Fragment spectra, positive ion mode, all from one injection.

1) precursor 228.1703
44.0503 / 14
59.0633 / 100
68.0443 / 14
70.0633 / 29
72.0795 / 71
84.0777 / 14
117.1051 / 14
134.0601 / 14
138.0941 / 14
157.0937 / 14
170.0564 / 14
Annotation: Ion formula C11H22N3O2+; adduct and structure open. This ion alone may not settle the call. Some main peaks are unassigned, so the spectrum may be mixed. Retention 8.1 min.

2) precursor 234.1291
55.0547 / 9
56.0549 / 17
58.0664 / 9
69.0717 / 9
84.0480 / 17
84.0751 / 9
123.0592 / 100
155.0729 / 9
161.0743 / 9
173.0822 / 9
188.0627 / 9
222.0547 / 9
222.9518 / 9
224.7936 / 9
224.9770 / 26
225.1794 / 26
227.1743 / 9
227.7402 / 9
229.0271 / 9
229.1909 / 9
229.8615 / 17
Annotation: Low-mass fragments fit 58.0664 C3H8N+, 55.0547 C4H7+. No formula scored well. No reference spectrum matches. Retention 8.1 min.

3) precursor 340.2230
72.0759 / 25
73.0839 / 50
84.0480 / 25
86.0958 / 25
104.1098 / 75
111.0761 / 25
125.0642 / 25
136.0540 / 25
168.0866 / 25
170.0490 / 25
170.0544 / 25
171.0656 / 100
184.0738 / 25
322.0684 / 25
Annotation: Low-mass fragments fit 170.0544 C6H8N3O3+, 86.0958 C5H12N+. No formula scored well. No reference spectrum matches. Retention 8.1 min.

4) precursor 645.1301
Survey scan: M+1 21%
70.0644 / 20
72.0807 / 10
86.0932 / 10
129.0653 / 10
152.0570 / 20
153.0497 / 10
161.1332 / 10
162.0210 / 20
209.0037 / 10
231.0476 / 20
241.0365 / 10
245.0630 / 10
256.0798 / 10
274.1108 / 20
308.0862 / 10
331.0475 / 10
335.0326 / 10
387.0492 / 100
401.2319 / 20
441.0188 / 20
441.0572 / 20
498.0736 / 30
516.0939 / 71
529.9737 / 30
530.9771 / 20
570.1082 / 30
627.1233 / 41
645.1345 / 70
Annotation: Neutral losses: H2O to 627.1233. Low-mass fragments fit 161.1332 C12H17+, 72.0807 C4H10N+, 70.0644 C4H8N+. Commonly read as 70.0644 (proline immonium), though other structures fit. No formula scored well. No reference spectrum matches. Retention 8.1 min.

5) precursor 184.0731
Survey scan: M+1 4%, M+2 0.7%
45.0331 / 14 [C2H5O+]
56.0486 / 3
60.0795 / 10 [C3H10N+]
71.0725 / 28
80.9719 / 4
86.0958 / 87 [C5H12N+ (loss of H3PO4)]
98.9827 / 59 [H4O4P+ (loss of C5H11N)]
104.1069 / 4 [C5H14NO+ (loss of HPO3)]
124.9982 / 100
166.0613 / 3
184.0719 / 2 [C5H15NO4P+ (precursor)]
Annotation: Ion formula C5H15NO4P+; adduct and structure open. Confidence 1.00. Retention 8.2 min.

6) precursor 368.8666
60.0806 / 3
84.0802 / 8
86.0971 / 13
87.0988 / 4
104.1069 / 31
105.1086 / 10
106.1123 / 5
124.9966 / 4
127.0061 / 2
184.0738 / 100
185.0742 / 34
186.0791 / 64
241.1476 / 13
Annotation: Low-mass fragments fit 104.1069 C5H14NO+, 86.0971 C5H12N+, 84.0802 C5H10N+. Commonly read as 104.1069 (choline), though other structures fit. No formula scored well. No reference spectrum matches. Retention 8.3 min.

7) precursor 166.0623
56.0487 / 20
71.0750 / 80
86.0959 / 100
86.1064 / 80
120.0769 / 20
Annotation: Ion formula C5H13NO3P+; adduct and structure open. This ion alone may not settle the call. Some main peaks are unassigned, so the spectrum may be mixed. Retention 8.3 min.

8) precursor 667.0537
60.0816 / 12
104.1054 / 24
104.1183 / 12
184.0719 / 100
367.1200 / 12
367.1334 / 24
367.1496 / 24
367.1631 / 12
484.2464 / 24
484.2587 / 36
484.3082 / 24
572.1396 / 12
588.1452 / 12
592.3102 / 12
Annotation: Low-mass fragments fit 104.1183 C4H14N3+, 104.1054 C5H14NO+, 60.0816 C3H10N+. Commonly read as 104.1054 (choline), though other structures fit. No formula scored well. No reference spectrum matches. Retention 8.3 min.

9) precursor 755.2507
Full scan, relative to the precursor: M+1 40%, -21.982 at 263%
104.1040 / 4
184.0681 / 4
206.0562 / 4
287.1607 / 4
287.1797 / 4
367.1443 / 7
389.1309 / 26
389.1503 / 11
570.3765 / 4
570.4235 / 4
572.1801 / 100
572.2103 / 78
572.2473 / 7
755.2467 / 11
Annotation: Candidate ion formulas, none certain: C42H40N2NaO10+ 0.22. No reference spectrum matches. Retention 8.3 min.

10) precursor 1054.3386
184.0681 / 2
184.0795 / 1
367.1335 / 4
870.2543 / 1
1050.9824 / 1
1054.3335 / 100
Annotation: Tentative composition C38H65NNaO31+. This ion alone may not settle the call. Retention 8.3 min.

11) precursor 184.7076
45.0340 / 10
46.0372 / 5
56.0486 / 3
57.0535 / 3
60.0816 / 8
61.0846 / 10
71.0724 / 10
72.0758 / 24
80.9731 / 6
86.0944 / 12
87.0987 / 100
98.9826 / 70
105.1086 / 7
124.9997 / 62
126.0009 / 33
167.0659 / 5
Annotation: No formula scored well. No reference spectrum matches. The spectrum may be mixed. Retention 8.4 min.

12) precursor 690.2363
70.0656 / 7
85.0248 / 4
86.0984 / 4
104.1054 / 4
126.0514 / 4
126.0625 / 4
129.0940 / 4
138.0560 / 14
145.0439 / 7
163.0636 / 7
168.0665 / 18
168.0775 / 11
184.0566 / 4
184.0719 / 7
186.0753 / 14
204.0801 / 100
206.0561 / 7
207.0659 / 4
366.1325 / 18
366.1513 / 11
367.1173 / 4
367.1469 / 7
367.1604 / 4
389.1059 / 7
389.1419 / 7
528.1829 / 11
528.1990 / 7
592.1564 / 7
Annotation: Neutral losses: C6H10O5 to 528.1829, C12H20O10 to 366.1325. Low-mass fragments fit 70.0656 C4H8N+. Candidate ion formulas, none certain: C33H40NO15+ 0.24. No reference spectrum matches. Retention 8.4 min.

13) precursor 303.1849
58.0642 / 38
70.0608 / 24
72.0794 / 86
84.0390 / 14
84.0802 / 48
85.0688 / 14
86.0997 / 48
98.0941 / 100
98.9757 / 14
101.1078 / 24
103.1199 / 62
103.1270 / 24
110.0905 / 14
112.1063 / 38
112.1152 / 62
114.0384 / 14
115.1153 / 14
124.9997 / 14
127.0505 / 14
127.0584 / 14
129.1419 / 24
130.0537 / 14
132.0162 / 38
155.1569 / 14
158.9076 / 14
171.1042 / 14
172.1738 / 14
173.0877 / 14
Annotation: Low-mass fragments fit 101.1078 C5H13N2+, 84.0802 C5H10N+, 72.0794 C4H10N+, 58.0642 C3H8N+. Commonly read as 84.0802 (lysine or pipecolate immonium), though other structures fit. No formula scored well. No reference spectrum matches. Retention 8.5 min.

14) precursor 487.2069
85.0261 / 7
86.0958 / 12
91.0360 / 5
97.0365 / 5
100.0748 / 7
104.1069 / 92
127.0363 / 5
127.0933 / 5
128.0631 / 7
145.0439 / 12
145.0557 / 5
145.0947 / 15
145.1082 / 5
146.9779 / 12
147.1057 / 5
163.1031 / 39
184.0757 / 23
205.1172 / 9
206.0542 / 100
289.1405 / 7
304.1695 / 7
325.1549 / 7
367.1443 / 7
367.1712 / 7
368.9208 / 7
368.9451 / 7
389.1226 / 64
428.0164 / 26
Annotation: Neutral losses: C12H20O10 to 163.1031. Low-mass fragments fit 104.1069 C5H14NO+, 86.0958 C5H12N+. Commonly read as 104.1069 (choline), though other structures fit. No formula scored well. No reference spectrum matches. Retention 8.5 min.

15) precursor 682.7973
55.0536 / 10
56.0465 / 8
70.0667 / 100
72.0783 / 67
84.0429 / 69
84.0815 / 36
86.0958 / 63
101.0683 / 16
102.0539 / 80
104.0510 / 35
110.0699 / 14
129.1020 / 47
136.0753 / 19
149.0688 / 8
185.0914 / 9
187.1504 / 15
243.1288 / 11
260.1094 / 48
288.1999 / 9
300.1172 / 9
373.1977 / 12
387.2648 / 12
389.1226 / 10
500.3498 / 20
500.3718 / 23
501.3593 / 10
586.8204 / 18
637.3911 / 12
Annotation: Low-mass fragments fit 102.0539 C4H8NO2+, 86.0958 C5H12N+, 84.0815 C5H10N+, 55.0536 C4H7+. Commonly read as 86.0958 (leucine or isoleucine immonium), 84.0815 (lysine or pipecolate immonium), though other structures fit. No formula scored well. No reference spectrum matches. The spectrum may be mixed. Retention 8.6 min.

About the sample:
Sample origin: Homo sapiens
Mass spectrometer: ABI Sciex 6600 TripleTOF
Sample: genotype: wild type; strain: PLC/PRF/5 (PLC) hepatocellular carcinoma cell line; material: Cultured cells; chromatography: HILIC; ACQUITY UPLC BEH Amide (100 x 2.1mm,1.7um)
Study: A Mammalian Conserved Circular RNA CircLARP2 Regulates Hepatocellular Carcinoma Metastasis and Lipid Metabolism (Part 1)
